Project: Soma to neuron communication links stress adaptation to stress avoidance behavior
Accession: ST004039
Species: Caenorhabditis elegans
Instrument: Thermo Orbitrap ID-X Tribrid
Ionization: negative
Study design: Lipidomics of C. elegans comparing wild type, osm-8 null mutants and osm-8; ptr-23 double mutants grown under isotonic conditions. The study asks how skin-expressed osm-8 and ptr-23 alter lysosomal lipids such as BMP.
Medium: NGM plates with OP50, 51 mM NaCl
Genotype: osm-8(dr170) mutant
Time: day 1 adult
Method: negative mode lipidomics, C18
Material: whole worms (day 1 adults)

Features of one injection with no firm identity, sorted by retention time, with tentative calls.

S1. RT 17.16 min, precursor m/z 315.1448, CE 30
59.014 (999, C2H3O2-), 87.009 (399, C3H3O3-), 255.231 (221), 273.039 (202)
What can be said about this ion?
Best ion formula, uncertain: C15H23O7-. This scan alone may not settle the call.

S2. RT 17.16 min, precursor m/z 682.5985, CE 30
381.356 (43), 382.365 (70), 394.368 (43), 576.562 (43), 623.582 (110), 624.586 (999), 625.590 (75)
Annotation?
Best ion formula, uncertain: C41H80NO6-. This ion alone may not settle the call. Much of the strong signal is not assigned to this ion.

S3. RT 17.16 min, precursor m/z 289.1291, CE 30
59.014 (999, C2H3O2-), 60.017 (76), 87.009 (59, C3H3O3-), 204.974 (60), 228.975 (83), 289.130 (114, precursor)
What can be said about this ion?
Best ion formula, uncertain: C13H21O7-. This scan alone may not settle the call. The spectrum may be mixed.

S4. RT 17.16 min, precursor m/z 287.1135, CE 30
59.014 (999, C2H3O2-), 203.974 (85), 227.974 (155), 287.114 (72, precursor)
Which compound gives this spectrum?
Best ion formula, uncertain: C13H19O7-. This ion alone may not settle the call. The spectrum may be mixed.

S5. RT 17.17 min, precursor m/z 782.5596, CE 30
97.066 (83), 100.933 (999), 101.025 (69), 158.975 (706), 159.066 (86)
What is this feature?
No confident formula. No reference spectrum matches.

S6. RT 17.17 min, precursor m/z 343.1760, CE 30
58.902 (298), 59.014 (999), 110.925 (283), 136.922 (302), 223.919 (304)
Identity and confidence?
Best ion formula, uncertain: C17H27O7-. Much of the strong signal is not assigned to this ion. The spectrum may be mixed.

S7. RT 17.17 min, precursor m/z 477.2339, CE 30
59.014 (999, C2H3O2-), 99.045 (292, C5H7O2-), 377.128 (322), 392.066 (285), 395.387 (289), 453.964 (263)
Which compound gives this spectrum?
Best ion formula, uncertain: C22H37O11-. This scan alone may not settle the call.

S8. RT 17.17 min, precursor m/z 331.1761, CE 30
59.014 (999, C2H3O2-), 117.046 (91), 143.069 (102), 147.930 (99), 208.969 (114), 271.119 (111, C13H19O6- loss of C3H8O)
Identity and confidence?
Ion formula C16H27O7-; adduct and structure open. This scan alone may not settle the call. The spectrum may be mixed.

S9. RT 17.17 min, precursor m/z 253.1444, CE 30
59.024 (265), 171.104 (311), 209.155 (999, C13H21O2- loss of CO2), 209.188 (278)
What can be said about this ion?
Likely formula C14H22O4 ([M-H]-, ion C14H21O4-). The spectrum may be mixed.
Structure candidates for C14H22O4 [M-H]-, most likely first: C=C1C(=O)OC(CCCCCCCC)C1C(=O)O 0.26 | 4-methyl-2-octyl-5-oxo-2H-furan-3-carboxylic acid, CCCCCCCCC1OC(=O)C(C)=C1C(=O)O 0.05 | other 0.69

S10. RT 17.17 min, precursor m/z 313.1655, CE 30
59.014 (999, C2H3O2-), 91.022 (288), 255.199 (277), 313.169 (254)
Identity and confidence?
Best ion formula, uncertain: C16H25O6-. This scan alone may not settle the call. The spectrum may be mixed.

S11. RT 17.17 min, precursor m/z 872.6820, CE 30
157.891 (104), 168.043 (416, C8H8O4-•), 216.786 (107), 427.815 (107), 801.649 (999, C49H87NO7-•), 815.678 (216)
What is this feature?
Probably HexCer 41:1;O3, C47H91NO9, as [M+CH3COO]-. This scan alone may not settle the call.

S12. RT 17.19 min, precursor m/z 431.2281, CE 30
59.014 (999, C2H3O2-), 66.952 (240), 72.043 (252), 83.932 (261), 87.009 (600, C3H3O3-), 95.974 (242), 127.894 (273), 141.179 (242)
Annotation?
Best ion formula, uncertain: C21H35O9-. This scan alone may not settle the call.

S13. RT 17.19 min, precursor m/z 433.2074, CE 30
59.014 (999, C2H3O2-), 87.009 (256, C3H3O3-), 161.853 (221), 244.975 (407), 254.302 (245)
Identity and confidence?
Best ion formula, uncertain: C20H33O10-.

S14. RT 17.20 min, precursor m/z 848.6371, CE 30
141.018 (162), 256.881 (142), 301.114 (164), 324.694 (146), 364.948 (155), 622.407 (160, C31H61NO9P-), 774.653 (999), 774.811 (185)
What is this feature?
Probably PC 36:0, C44H88NO8P, as [M+CH3COO]-.

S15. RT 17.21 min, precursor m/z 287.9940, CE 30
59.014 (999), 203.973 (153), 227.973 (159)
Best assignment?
Precursor loses C2H4O2 to 227.973. Candidate ion formulas, none certain: C8H8N3O5P2- 0.61. If right, neutral C8H9N3O5P2, [M-H]-. Under C8H8N3O5P2-: assigned ions: 227.973 C6H4N3O3P2-, 203.973 C4H4N3O3P2-, 59.014 C2H3O2-. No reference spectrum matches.

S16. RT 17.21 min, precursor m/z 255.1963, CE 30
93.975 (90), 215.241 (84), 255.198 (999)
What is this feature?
Ion formula C15H27O3-; adduct and structure open. This scan alone may not settle the call. The spectrum may be mixed.

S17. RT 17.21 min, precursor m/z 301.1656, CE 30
59.014 (996, C2H3O2-), 69.073 (339), 113.061 (296, C6H9O2- loss of C9H16O4), 301.166 (999, precursor)
Best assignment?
Best ion formula, uncertain: C15H25O6-.

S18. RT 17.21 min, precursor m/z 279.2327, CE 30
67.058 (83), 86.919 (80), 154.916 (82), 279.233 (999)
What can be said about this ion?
Ion formula C18H31O2-; adduct and structure open. May be an in-source fragment.

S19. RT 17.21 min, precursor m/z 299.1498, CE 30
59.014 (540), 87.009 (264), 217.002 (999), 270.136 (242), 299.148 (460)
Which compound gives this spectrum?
Best ion formula, uncertain: C15H23O6-. This scan alone may not settle the call. The spectrum may be mixed.

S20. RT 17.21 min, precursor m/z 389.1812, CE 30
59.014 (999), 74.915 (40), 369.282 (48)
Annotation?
No confident formula. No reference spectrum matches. The spectrum may be mixed.

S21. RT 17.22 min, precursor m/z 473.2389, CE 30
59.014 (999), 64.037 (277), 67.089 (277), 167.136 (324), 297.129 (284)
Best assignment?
Best ion formula, uncertain: C23H37O10-. This scan alone may not settle the call.

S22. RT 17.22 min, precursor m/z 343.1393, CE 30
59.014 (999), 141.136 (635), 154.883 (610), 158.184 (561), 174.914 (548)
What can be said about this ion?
Best ion formula, uncertain: C16H23O8-. This scan alone may not settle the call. Much of the strong signal is not assigned to this ion. The spectrum may be mixed.
